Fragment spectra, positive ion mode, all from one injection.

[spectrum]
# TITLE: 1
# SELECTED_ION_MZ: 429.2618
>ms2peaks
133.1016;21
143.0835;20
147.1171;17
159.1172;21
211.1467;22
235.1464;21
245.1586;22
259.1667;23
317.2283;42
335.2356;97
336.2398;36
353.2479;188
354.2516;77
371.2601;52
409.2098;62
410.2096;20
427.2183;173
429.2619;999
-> [M+Na]+ of C24H38O5; best candidate, uncertain: 7-Ketodeoxycholic acid, CC(CCC(=O)O)C1CCC2C3C(=O)CC4CC(O)CCC4(C)C3CC(O)C12C. Confidence 0.55. Eluted at 267 s.
Ranked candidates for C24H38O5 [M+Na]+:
7-Ketodeoxycholic acid, CC(CCC(=O)O)C1CCC2C3C(=O)CC4CC(O)CCC4(C)C3CC(O)C12C (55%)
CC(CCC(=O)O)C1CCC2C3C(=O)C(O)C4CC(O)CCC4(C)C3CCC12C (7%)
CC(CCC(=O)O)C1CCC2C3C(=O)CC4CC(O)CCC4(C)C3C(O)CC12C (6%)
something else (32%)
Assigned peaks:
133.1016 C10H13+
147.1171 C11H15+
159.1172 C12H15+
259.1667 C15H24NaO2+
353.2479 C24H33O2+ (H5NaO3 lost)
371.2601 C24H35O3+ (H3NaO2 lost)
429.2619 C24H38NaO5+ precursor

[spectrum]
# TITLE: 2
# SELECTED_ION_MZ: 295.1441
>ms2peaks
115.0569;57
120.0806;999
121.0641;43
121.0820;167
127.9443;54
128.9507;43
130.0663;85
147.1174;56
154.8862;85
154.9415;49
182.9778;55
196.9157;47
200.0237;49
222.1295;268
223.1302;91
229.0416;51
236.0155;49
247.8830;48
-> C18H19N2O2+; most likely C18H18N2O2 as [M+H]+. No structure assigned. Confidence 0.78. Eluted at 208 s.
Assigned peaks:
120.0806 C8H10N+
121.0641 C8H9O+
147.1174 C11H15+

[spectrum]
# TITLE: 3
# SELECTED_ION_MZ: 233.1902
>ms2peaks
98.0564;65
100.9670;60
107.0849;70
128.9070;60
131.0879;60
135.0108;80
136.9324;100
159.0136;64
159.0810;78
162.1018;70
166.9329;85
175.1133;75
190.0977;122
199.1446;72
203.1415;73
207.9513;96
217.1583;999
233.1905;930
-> Tentative composition C16H25O+. Confidence 0.84. Eluted at 247 s.
Ranked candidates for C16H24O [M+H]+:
1-(2,6,6-Trimethyl-2-cyclohexen-1-yl)-1,6-heptadien-3-one, C=CCCC(=O)C=CC1C(C)=CCCC1(C)C (25%)
1-(2,6,6-trimethylcyclohexen-1-yl)hepta-1,6-dien-3-one, C=CCCC(=O)C=CC1=C(C)CCCC1(C)C (3%)
something else (72%)
Assigned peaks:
107.0849 C8H11+
217.1583 C15H21O+ (CH4 lost)
233.1905 C16H25O+ precursor

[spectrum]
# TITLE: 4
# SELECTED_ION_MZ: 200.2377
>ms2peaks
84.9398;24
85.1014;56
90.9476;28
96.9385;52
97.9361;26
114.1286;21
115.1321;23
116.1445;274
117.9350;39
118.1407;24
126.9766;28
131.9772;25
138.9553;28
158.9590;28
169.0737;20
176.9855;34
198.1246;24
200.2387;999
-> By mass alone: 114.1286 C7H16N+, 85.1014 C6H13+. Eluted at 230 s.

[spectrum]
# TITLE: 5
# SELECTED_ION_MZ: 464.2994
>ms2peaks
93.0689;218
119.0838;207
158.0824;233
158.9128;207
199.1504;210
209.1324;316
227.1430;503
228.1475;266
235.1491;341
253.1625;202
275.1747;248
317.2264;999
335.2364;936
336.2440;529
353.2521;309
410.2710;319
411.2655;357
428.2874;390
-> C26H42NO6+; most likely C26H41NO6 as [M+H]+. No structure assigned. Eluted at 231 s.

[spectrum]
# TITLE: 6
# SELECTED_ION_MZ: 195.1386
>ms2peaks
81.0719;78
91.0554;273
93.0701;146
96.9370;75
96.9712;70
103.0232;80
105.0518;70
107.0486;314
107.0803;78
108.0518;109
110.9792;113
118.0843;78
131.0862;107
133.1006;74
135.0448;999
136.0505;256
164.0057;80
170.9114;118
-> Tentative composition C12H19O2+. Much of the strong signal is not assigned to this ion. Eluted at 245 s.

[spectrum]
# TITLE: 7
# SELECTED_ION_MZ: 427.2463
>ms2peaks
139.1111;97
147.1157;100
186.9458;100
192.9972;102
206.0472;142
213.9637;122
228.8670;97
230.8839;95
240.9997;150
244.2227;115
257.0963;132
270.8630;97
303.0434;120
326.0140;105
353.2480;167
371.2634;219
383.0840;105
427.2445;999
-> Composition C24H36NaO5+; not identified further. Another ion of the same compound would help confirm this. Eluted at 247 s.

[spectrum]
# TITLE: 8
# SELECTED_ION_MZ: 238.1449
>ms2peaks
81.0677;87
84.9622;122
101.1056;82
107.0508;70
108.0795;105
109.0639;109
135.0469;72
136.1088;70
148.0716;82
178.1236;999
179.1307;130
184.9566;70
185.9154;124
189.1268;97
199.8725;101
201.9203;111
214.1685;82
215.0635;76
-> C13H20NO3+; most likely C13H19NO3 as [M+H]+. No structure assigned. A better scan would help confirm this. Confidence 0.83. Eluted at 273 s.
Assigned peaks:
109.0639 C7H9O+
178.1236 C11H16NO+ (C2H4O2 lost)
179.1307 C11H17NO+•

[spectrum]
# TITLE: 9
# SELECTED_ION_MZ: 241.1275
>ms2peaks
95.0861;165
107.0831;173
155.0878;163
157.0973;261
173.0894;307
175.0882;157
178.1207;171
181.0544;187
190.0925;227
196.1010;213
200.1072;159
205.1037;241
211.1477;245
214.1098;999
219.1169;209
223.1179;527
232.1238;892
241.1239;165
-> Neutral losses: H2O to 223.1179. By mass alone: 95.0861 C7H11+. Eluted at 268 s.

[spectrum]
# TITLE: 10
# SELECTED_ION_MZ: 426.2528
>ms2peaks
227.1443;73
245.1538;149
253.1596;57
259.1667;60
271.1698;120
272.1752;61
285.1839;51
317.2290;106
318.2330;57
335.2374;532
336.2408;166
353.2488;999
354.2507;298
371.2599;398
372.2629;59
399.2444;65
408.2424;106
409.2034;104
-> Neutral losses: H2O to 408.2424. Eluted at 267 s.

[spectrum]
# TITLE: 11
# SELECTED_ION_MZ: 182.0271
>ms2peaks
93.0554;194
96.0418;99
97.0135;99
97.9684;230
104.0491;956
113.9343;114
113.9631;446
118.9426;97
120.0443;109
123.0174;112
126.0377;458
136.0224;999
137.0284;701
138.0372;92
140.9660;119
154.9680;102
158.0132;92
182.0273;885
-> Tentative composition C8H8NO2S+. Confidence 0.55. Eluted at 229 s.
Ranked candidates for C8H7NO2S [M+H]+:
2H-thieno[3,2-b]pyridine-4-carboxylic acid, O=C(O)N1C=CC=C2SCC=C21 (5%)
[1,3]thiazolo[3,2-a]pyridine-8a-carboxylic acid, O=C(O)C12C=CC=CN1C=CS2 (4%)
2,7-dihydroxy-6-methylbenzothiazole, Cc1ccc2nc(O)sc2c1O (4%)
4-Methyl-4H-thieno[3,2-b]pyrrole-5-carboxylic acid, Cn1c(C(=O)O)cc2sccc21 (4%)
something else (83%)
Assigned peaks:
104.0491 C7H6N+ (CH2O2S lost)
120.0443 C7H6NO+ (CH2OS lost)
126.0377 C6H8NS+ (C2O2 lost)
136.0224 C7H6NS+ (CH2O2 lost)
137.0284 C7H7NS+•
138.0372 C7H8NS+ (CO2 lost)
182.0273 C8H8NO2S+ precursor

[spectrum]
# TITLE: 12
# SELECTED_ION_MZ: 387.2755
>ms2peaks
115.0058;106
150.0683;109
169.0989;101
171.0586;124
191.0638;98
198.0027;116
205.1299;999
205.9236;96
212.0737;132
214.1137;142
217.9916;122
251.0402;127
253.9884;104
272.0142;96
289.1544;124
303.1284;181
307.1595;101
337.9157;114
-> Tentative composition C20H36N4NaO2+. A better scan would help confirm this. Much of the strong signal is not assigned to this ion. Eluted at 206 s.

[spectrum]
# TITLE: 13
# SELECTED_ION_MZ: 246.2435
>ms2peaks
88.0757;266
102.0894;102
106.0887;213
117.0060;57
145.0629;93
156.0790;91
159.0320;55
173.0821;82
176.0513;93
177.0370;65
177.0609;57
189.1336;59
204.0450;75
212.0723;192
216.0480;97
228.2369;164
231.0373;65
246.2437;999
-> Tentative composition C14H32NO2+. Eluted at 219 s.

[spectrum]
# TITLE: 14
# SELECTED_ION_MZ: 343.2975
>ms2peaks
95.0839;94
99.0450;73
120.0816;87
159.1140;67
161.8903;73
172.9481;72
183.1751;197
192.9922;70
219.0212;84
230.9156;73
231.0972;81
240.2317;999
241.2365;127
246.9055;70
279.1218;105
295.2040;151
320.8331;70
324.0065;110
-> Composition C19H39N2O3+; not identified further. Class: Carboxylic acids and derivatives. A better scan would help confirm this. Confidence 0.92. Eluted at 274 s.
Assigned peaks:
120.0816 C8H10N+
183.1751 C12H23O+
240.2317 C15H30NO+

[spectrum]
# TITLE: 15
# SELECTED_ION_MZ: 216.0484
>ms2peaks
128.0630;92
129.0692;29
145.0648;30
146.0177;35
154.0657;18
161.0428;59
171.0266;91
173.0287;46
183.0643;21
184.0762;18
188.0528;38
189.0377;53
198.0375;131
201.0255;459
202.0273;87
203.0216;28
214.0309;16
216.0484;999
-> C12H10NOS+; most likely C12H9NOS as [M+H]+. No structure assigned. Eluted at 261 s.

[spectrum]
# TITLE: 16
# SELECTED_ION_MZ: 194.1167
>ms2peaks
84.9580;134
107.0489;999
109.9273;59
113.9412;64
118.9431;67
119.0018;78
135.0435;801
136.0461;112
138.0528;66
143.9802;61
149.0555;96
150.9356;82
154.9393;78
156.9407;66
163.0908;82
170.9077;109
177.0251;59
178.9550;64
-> Tentative composition C11H16NO2+. A better scan would help confirm this. Confidence 0.89. Eluted at 285 s.
Assigned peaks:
107.0489 C7H7O+ (C4H9NO lost)
135.0435 C8H7O2+ (C3H9N lost)

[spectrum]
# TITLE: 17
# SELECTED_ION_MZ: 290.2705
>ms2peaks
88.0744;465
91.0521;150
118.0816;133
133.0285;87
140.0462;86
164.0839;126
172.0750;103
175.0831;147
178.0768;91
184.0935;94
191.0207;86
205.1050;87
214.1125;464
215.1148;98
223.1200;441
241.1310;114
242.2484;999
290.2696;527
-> Tentative composition C16H36NO3+. A better scan would help confirm this. Eluted at 269 s.

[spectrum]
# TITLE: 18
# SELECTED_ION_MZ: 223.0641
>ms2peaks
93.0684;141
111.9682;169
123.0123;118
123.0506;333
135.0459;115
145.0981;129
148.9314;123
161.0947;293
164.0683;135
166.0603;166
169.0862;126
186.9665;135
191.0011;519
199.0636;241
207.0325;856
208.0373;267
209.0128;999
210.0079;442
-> Tentative composition C9H19S3+. A better scan would help confirm this. Much of the strong signal is not assigned to this ion. Eluted at 272 s.

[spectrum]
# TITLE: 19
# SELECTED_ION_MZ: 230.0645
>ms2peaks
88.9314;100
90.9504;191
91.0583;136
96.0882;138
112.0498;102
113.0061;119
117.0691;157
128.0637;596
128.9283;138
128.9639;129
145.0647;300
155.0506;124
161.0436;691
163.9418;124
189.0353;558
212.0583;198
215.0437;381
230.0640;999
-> Tentative composition C13H12NOS+. A better scan would help confirm this. Much of the strong signal is not assigned to this ion. Eluted at 282 s.

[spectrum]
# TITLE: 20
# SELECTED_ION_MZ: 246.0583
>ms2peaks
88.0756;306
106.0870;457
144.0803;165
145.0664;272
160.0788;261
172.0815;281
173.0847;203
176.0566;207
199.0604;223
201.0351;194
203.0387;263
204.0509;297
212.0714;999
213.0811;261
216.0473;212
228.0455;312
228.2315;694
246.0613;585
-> Tentative composition C13H12NO2S+. A better scan would help confirm this. Eluted at 218 s.

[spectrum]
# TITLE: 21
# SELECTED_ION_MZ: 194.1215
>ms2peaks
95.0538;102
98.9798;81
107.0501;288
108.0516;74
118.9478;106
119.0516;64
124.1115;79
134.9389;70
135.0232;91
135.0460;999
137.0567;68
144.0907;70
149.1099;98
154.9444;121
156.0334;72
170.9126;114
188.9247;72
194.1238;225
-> No confident match or formula. Eluted at 259 s.

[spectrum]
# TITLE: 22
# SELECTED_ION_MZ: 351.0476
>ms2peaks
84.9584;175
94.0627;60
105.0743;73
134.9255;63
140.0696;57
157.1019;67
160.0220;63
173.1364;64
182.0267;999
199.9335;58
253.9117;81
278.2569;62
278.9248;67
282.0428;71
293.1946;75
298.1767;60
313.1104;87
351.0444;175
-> Unassigned. Eluted at 216 s.

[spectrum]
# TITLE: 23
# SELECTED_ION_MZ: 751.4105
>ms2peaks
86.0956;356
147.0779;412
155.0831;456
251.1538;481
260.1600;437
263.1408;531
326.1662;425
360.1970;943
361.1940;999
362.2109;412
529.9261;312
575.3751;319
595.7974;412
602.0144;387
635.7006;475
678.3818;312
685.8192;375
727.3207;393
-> Neutral losses: C6H8O6 to 575.3751. By mass alone: 86.0956 C5H12N+. Eluted at 209 s.

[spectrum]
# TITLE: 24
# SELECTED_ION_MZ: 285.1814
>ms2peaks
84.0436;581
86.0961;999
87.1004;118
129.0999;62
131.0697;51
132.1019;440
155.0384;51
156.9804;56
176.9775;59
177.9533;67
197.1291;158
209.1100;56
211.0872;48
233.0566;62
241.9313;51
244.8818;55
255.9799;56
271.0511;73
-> C14H25N2O4+; most likely C14H24N2O4 as [M+H]+. No structure assigned. Class: Carboxylic acids and derivatives. Confidence 0.80. Eluted at 212 s.
Assigned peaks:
84.0436 C4H6NO+
86.0961 C5H12N+
131.0697 C6H11O3+
132.1019 C6H14NO2+
197.1291 C10H17N2O2+ (C4H8O2 lost)

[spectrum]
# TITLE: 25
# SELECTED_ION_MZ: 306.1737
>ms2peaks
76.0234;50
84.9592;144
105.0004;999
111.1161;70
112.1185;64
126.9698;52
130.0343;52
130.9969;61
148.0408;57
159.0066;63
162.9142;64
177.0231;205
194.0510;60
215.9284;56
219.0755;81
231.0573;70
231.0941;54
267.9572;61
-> Tentative composition C14H28NO4S+. A better scan would help confirm this. Confidence 0.78. Eluted at 234 s.
Assigned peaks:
105.0004 C3H5O2S+
111.1161 C8H15+

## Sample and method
Source given for the study: multiple bacteria species
Mass spectrometer: maXis
Sample: medium: fecal culture medium with bile salts; material: bacterial culture; time: 72 h anaerobic incubation; strain: Bacteroides sp. 1_1_6; extract: methanol; method: polar C18 reverse phase, positive ESI, maXis Q-ToF
Study: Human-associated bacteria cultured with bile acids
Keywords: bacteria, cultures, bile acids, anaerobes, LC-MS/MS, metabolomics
